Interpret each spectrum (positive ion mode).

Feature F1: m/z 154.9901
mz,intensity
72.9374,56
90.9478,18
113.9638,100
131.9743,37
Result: Likely inorganic or metal-containing ion. Confidence 0.80. RT 3.7 min.

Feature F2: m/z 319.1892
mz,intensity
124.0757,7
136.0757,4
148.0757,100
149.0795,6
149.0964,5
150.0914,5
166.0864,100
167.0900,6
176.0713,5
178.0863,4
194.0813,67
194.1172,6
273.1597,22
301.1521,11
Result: By mass alone: 124.0757 C7H10NO+. RT 3.6 min.

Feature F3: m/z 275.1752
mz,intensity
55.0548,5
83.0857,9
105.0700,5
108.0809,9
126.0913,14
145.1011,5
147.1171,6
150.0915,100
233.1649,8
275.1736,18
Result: Likely formula C16H22N2O2 ([M+H]+, ion C16H23N2O2+). Confidence 0.72. RT 3.7 min.
Peaks:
m/z 275.1736 C16H23N2O2+ (precursor)
m/z 233.1649 C14H21N2O+
m/z 150.0915 C9H12NO+
m/z 147.1171 C11H15+
m/z 145.1011 C11H13+
m/z 126.0913 C7H12NO+
m/z 108.0809 C7H10N+
m/z 105.0700 C8H9+
m/z 83.0857 C6H11+
m/z 55.0548 C4H7+

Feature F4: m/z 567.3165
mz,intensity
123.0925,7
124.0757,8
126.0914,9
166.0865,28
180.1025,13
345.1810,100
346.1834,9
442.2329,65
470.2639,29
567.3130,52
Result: By mass alone: 166.0865 C9H12NO2+, 126.0914 C7H12NO+, 124.0757 C7H10NO+. Ranked ion formulas (unconfirmed): C31H43N4O6+, score 0.09. RT 3.6 min.

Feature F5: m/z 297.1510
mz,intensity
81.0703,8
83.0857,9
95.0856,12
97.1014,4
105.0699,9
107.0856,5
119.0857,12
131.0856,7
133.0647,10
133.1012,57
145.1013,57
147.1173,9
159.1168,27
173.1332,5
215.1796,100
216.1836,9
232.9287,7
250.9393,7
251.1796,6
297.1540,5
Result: By mass alone: 159.1168 C12H15+, 147.1173 C11H15+, 145.1013 C11H13+, 133.1012 C10H13+, 131.0856 C10H11+, 119.0857 C9H11+, 105.0699 C8H9+, 95.0856 C7H11+, 83.0857 C6H11+, 81.0703 C6H9+. Ranked ion formulas (unconfirmed): C16H25O3S+, score 0.46. RT 3.6 min.

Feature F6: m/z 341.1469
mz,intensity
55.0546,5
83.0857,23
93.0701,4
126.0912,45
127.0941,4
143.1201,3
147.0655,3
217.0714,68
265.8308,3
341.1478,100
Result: Best ion formula, uncertain: C17H22N2NaO4+. This scan alone may not settle the call. Confidence 0.75. RT 3.5 min.
Peaks:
m/z 341.1478 C17H22N2NaO4+ (precursor)
m/z 217.0714 C10H12NNaO3+•
m/z 147.0655 C6H11O4+
m/z 126.0912 C7H12NO+
m/z 93.0701 C7H9+
m/z 83.0857 C6H11+
m/z 55.0546 C4H7+

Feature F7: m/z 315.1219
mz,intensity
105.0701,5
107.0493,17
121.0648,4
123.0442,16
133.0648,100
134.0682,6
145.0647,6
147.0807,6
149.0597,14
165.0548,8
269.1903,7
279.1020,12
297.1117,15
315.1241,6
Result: Tentatively 6-Hydroxyenterolactone, O=C1OCC(Cc2cccc(O)c2)C1Cc1cc(O)ccc1O or a related isomer (C18H18O5, [M+H]+). Class: Furanoid lignans. Confidence 0.52. RT 3.6 min.
Structure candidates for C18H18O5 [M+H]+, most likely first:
5-Hydroxyenterolactone, O=C1OCC(Cc2cccc(O)c2)C1Cc1cc(O)cc(O)c1 (26%)
4'-Hydroxyenterolactone, O=C1OCC(Cc2ccc(O)c(O)c2)C1Cc1cccc(O)c1 (10%)
4-Hydroxyenterolactone, O=C1OCC(Cc2cccc(O)c2)C1Cc1ccc(O)c(O)c1 (8%)
6'-Hydroxyenterolactone, O=C1OCC(Cc2cc(O)ccc2O)C1Cc1cccc(O)c1 (4%)
6-Hydroxyenterolactone, O=C1OCC(Cc2cccc(O)c2)C1Cc1cc(O)ccc1O (4%)
none of these (48%)
Peaks:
m/z 315.1241 C18H19O5+ (precursor)
m/z 297.1117 C18H17O4+
m/z 279.1020 C18H15O3+
m/z 165.0548 C9H9O3+
m/z 149.0597 C9H9O2+
m/z 147.0807 C10H11O+
m/z 145.0647 C10H9O+
m/z 133.0648 C9H9O+
m/z 123.0442 C7H7O2+
m/z 121.0648 C8H9O+
m/z 107.0493 C7H7O+
m/z 105.0701 C8H9+

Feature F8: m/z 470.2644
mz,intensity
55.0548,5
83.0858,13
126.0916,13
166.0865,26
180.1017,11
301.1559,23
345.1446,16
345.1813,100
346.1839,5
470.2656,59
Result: Best ion formula, uncertain: C26H36N3O5+. May be an in-source fragment. Confidence 0.90. RT 3.6 min.
Peaks:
m/z 470.2656 C26H36N3O5+ (precursor)
m/z 345.1813 C19H25N2O4+
m/z 345.1446 C18H21N2O5+
m/z 301.1559 C17H21N2O3+
m/z 180.1017 C10H14NO2+
m/z 166.0865 C9H12NO2+
m/z 126.0916 C7H12NO+
m/z 83.0858 C6H11+
m/z 55.0548 C4H7+

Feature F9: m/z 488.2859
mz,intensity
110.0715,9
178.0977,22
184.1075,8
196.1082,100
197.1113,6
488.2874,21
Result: By mass alone: 110.0715 C5H8N3+. Ranked ion formulas (unconfirmed): C25H38N5O5+, score 0.18. RT 3.7 min.

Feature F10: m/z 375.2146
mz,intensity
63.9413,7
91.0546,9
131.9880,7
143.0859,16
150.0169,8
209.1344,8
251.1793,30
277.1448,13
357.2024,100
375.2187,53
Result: By mass alone: 143.0859 C11H11+, 91.0546 C7H7+. RT 3.5 min.

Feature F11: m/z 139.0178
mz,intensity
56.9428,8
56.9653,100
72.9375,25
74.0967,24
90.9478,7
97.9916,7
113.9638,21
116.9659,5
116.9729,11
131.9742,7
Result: Likely inorganic or metal-containing ion. Confidence 0.80. RT 3.5 min.

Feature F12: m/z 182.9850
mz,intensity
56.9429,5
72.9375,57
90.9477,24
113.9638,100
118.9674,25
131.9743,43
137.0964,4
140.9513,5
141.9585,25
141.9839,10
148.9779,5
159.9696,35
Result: Likely inorganic or metal-containing ion. Confidence 0.80. RT 3.6 min.

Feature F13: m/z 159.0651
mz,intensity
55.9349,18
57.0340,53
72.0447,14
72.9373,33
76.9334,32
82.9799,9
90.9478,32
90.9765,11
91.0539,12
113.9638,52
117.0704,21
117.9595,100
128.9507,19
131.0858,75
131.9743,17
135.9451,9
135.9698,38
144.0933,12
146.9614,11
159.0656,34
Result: Best ion formula, uncertain: C7H11O4+. This scan alone may not settle the call. RT 3.7 min.

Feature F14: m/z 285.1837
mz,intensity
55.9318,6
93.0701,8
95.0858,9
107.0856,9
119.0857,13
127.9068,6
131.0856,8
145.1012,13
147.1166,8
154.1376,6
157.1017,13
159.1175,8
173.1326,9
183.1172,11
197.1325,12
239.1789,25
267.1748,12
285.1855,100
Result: Best ion formula, uncertain: C19H25O2+. Confidence 0.74. RT 3.7 min.
Peaks:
m/z 285.1855 C19H25O2+ (precursor)
m/z 267.1748 C19H23O+
m/z 239.1789 C18H23+
m/z 197.1325 C15H17+
m/z 183.1172 C14H15+
m/z 173.1326 C13H17+
m/z 159.1175 C12H15+
m/z 157.1017 C12H13+
m/z 147.1166 C11H15+
m/z 145.1012 C11H13+
m/z 131.0856 C10H11+
m/z 119.0857 C9H11+
m/z 107.0856 C8H11+
m/z 95.0858 C7H11+
m/z 93.0701 C7H9+

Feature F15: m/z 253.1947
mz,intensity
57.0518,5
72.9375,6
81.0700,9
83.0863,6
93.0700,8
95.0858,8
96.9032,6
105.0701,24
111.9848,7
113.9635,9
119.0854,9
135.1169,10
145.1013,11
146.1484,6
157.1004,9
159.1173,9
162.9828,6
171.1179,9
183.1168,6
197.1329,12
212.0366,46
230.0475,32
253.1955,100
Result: The ion is C19H25+. This scan alone may not settle the call. RT 3.6 min.

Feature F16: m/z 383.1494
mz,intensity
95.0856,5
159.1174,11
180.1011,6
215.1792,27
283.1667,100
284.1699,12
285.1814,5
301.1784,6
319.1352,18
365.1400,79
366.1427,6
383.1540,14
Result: Best ion formula, uncertain: C17H28NaO6S+. Confidence 0.64. RT 3.6 min.
Peaks:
m/z 383.1540 C17H28NaO6S+ (precursor)
m/z 365.1400 C17H26NaO5S+
m/z 319.1352 C16H24NaO3S+
m/z 301.1784 C17H26NaO3+
m/z 215.1792 C16H23+
m/z 159.1174 C12H15+
m/z 95.0856 C7H11+

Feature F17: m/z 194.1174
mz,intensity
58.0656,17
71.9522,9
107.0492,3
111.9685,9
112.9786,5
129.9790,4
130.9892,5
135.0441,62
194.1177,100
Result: Likely formula C11H16NO2 ([M]+, ion C11H16NO2+). Confidence 0.81. RT 3.7 min.
Structure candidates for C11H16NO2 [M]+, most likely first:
(4-carboxyphenyl)methyl-trimethylazanium, C[N+](C)(C)Cc1ccc(C(=O)O)cc1 (48%)
(3-carboxyphenyl)methyl-trimethylazanium, C[N+](C)(C)Cc1cccc(C(=O)O)c1 (3%)
none of these (49%)
Peaks:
m/z 194.1177 C11H16NO2+ (precursor)
m/z 135.0441 C8H7O2+
m/z 107.0492 C7H7O+
m/z 58.0656 C3H8N+

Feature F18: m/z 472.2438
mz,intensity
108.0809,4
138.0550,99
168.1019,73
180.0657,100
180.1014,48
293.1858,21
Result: Best ion formula, uncertain: C25H34N3O6+. Confidence 0.69. RT 3.5 min.
Structure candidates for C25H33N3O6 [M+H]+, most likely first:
CCN(CC)CCCN1C(=O)C(=O)C(=C(O)c2c(C)[nH]c(C(=O)OC)c2C)C1c1ccc(C)o1 (13%)
CCC(CC)OC1C=C(C(=O)O)CC(NCc2cc(-c3ccc(OC)cc3)no2)C1NC(C)=O (6%)
CCC(CC)OC1C=C(C(=O)O)CC(NCc2cc(-c3ccc(OC)cc3)on2)C1NC(C)=O (6%)
none of these (75%)
Peaks:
m/z 293.1858 C16H25N2O3+
m/z 180.1014 C10H14NO2+
m/z 180.0657 C9H10NO3+
m/z 168.1019 C9H14NO2+
m/z 138.0550 C7H8NO2+
m/z 108.0809 C7H10N+

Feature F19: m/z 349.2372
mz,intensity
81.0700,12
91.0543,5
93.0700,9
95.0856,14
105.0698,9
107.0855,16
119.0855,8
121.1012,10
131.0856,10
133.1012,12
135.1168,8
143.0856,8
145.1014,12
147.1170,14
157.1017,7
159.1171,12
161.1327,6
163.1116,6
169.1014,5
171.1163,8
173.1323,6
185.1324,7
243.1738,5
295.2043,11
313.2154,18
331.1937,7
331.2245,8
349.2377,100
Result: [M+H]+ of C21H32O4; best candidate, uncertain: Alfadolone, CC12CC(=O)C3C(CCC4CC(O)CCC43C)C1CCC2C(=O)CO. Class: Steroids and steroid derivatives. Confidence 0.53. RT 3.5 min.
Structure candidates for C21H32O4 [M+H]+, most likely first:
Alfadolone, CC12CC(=O)C3C(CCC4CC(O)CCC43C)C1CCC2C(=O)CO (53%)
CC(=O)C1(O)CCC2C3CCC4CC(O)CCC4(C)C3C(=O)CC21C (8%)
none of these (39%)
Peaks:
m/z 349.2377 C21H33O4+ (precursor)
m/z 313.2154 C21H29O2+
m/z 243.1738 C17H23O+
m/z 185.1324 C14H17+
m/z 173.1323 C13H17+
m/z 171.1163 C13H15+
m/z 169.1014 C13H13+
m/z 163.1116 C11H15O+
m/z 161.1327 C12H17+
m/z 159.1171 C12H15+
m/z 157.1017 C12H13+
m/z 147.1170 C11H15+
m/z 145.1014 C11H13+
m/z 143.0856 C11H11+
m/z 135.1168 C10H15+
m/z 133.1012 C10H13+
m/z 131.0856 C10H11+
m/z 121.1012 C9H13+
m/z 119.0855 C9H11+
m/z 107.0855 C8H11+
m/z 105.0698 C8H9+
m/z 95.0856 C7H11+
m/z 93.0700 C7H9+
m/z 91.0543 C7H7+
m/z 81.0700 C6H9+

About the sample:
Sample origin: Rattus norvegicus
Instrument: Q Exactive
Study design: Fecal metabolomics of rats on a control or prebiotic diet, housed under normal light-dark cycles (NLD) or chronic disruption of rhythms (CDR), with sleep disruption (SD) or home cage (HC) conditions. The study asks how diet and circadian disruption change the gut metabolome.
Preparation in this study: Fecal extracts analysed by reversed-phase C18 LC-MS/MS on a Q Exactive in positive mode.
Material: feces
Setting: normal light-dark cycle
Treatment: control diet
Dataset: ONR Primary - Rat - fecal
